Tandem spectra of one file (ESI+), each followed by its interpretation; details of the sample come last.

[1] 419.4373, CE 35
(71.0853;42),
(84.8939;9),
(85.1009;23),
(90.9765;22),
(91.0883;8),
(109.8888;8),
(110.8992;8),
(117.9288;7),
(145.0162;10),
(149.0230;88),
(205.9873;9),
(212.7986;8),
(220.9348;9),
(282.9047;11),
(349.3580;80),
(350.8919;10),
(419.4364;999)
Low-mass fragments fit 85.1009 C6H13+, 71.0853 C5H11+. The spectrum may be mixed. RT = 3.1 min

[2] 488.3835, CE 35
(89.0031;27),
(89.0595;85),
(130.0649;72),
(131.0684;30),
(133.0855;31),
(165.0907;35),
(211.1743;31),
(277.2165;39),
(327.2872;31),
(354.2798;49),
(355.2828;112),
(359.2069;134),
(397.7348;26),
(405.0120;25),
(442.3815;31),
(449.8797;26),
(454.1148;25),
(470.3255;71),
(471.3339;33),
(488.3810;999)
Low-mass fragments fit 130.0649 C9H8N+, 89.0595 C4H9O2+. RT = 3.1 min

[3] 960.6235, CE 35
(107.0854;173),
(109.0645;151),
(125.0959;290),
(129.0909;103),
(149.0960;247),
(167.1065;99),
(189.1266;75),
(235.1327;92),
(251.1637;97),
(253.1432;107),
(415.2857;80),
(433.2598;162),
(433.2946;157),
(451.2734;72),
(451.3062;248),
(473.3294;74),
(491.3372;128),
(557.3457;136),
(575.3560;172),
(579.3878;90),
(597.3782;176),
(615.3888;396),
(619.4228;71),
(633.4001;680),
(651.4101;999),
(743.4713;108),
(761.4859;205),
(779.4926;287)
Low-mass fragments fit 149.0960 C10H13O+, 129.0909 C7H13O2+, 125.0959 C8H13O+, 109.0645 C7H9O+, 107.0854 C8H11+. RT = 3.1 min

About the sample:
Species: Homo sapiens
Acquired on: Obitrap ID-X Tribrid
Study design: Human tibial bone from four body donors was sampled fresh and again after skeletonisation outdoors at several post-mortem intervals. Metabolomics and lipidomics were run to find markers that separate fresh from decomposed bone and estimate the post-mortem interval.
Decomposition stage: Skeletonised
Time: 834 days post-mortem
Clinical group: deceased body donor
Method: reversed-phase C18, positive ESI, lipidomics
Material: tibial bone
Project: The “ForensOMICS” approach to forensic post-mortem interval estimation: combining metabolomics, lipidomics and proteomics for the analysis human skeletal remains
